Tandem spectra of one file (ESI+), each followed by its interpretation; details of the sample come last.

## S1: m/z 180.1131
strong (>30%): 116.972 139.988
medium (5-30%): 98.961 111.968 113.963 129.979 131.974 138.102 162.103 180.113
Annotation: Best ion formula, uncertain: C9H14N3O+. This ion alone may not settle the call. Some main peaks are unassigned, so the spectrum may be mixed. RT = 9.4 min

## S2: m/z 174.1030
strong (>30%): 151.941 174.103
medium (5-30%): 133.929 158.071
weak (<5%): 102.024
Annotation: Best ion formula, uncertain: C10H12N3+. This scan alone may not settle the call. RT = 9.3 min

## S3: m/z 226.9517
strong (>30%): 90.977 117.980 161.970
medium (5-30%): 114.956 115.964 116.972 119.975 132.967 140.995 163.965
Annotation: Likely inorganic or metal-containing ion. RT = 9.2 min

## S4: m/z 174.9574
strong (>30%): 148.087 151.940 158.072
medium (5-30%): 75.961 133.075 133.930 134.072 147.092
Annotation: Likely inorganic or metal-containing ion. RT = 9.3 min

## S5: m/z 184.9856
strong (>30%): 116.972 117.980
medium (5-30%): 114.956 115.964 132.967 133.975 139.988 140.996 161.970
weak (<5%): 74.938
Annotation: Likely inorganic or metal-containing ion. RT = 9.2 min

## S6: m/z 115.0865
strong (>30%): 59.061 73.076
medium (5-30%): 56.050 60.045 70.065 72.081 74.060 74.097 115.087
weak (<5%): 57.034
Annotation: C5H11N2O+; most likely C5H10N2O as [M+H]+. No structure assigned. RT = 9.4 min.
Peaks: 115.087: C5H11N2O+ precursor; 74.060: C3H8NO+ loss of C2H3N; 73.076: C3H9N2+ loss of C2H2O; 72.081: C4H10N+ loss of HNCO; 70.065: C4H8N+ loss of CH3NO; 60.045: C2H6NO+ loss of C3H5N; 59.061: C2H7N2+ loss of C3H4O; 56.050: C3H6N+ loss of C2H5NO
Ranked candidates for C5H10N2O [M+H]+: N-(1-aminopropylidene)acetamide, CCC(N)=NC(C)=O 0.08; N-ethanimidoyl-N-methylacetamide, CC(=N)N(C)C(C)=O 0.05; not listed 0.87

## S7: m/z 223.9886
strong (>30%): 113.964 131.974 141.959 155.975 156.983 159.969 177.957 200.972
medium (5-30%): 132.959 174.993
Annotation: Likely inorganic or metal-containing ion. RT = 9.2 min

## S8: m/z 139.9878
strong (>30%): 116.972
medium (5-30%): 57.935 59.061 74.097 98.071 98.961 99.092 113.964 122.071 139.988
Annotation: Probably not a sample metabolite as such: nickel adduct ion, NiC4H6N2+. RT = 9.3 min

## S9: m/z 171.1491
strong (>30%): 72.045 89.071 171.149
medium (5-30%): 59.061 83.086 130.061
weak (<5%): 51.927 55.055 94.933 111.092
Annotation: C9H19N2O+; most likely C9H18N2O as [M+H]+. No structure assigned. RT = 9.3 min.
Peaks: 171.149: C9H19N2O+ precursor; 111.092: C6H11N2+ loss of C3H8O; 89.071: C3H9N2O+ loss of C6H10; 83.086: C6H11+ loss of C3H8N2O; 72.045: C3H6NO+ loss of C6H13N; 59.061: C2H7N2+
Ranked candidates for C9H18N2O [M+H]+: 3-Cyclohexyl-1,1-dimethylurea, CN(C)C(=O)NC1CCCCC1 0.28; not listed 0.72

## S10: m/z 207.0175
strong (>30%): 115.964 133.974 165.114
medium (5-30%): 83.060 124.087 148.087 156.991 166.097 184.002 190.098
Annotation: No formula scored well. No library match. RT = 9.4 min

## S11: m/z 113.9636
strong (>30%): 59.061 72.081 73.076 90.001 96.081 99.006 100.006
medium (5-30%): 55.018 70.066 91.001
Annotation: No formula scored well. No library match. RT = 9.3 min

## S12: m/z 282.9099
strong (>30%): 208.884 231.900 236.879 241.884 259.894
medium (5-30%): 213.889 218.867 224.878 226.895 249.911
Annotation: Likely inorganic or metal-containing ion. RT = 9.2 min

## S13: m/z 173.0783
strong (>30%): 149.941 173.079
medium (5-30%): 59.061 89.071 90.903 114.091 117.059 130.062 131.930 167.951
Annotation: Likely inorganic or metal-containing ion. RT = 9.3 min

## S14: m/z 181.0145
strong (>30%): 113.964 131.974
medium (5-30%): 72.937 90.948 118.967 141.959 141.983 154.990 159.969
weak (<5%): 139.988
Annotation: Likely inorganic or metal-containing ion. RT = 9.3 min

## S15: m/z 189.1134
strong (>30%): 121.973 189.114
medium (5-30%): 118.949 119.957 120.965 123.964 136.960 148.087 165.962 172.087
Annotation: Likely inorganic or metal-containing ion. RT = 9.2 min

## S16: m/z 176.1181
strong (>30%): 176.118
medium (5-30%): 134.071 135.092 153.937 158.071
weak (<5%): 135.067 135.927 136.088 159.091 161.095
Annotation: Best ion formula, uncertain: C10H14N3+. RT = 9.2 min.
Peaks: 176.118: C10H14N3+ precursor; 161.095: C9H11N3+•; 159.091: C10H11N2+ loss of NH3; 136.088: C7H10N3+ loss of C3H4; 135.092: C8H11N2+ loss of C2H3N; 134.071: C7H8N3+ loss of C3H6

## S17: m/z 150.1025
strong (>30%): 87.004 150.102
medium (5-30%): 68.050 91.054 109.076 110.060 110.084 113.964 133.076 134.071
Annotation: Best ion formula, uncertain: C8H12N3+. RT = 9.3 min.
Peaks: 150.102: C8H12N3+ precursor; 134.071: C7H8N3+ loss of CH4; 133.076: C8H9N2+ loss of NH3; 109.076: C6H9N2+ loss of C2H3N; 91.054: C7H7+ loss of CH5N3; 68.050: C4H6N+ loss of C4H6N2

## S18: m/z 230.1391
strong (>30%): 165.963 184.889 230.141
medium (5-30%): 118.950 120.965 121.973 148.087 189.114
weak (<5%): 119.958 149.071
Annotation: Best ion formula, uncertain: C12H16N5+. The call may need more than this one scan. RT = 9.2 min

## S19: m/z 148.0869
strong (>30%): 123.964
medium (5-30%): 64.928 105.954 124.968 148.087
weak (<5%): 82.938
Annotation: Best ion formula, uncertain: C8H10N3+. The call may need more than this one scan. Some main peaks are unassigned, so the spectrum may be mixed. RT = 9.3 min

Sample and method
Organism or sample type: Rattus norvegicus
MS platform: maXis
Material: feces
Method: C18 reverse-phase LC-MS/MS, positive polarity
Data set: MJ2.1 Metaboloties - C18-LC-MS/MS - Positive polarity
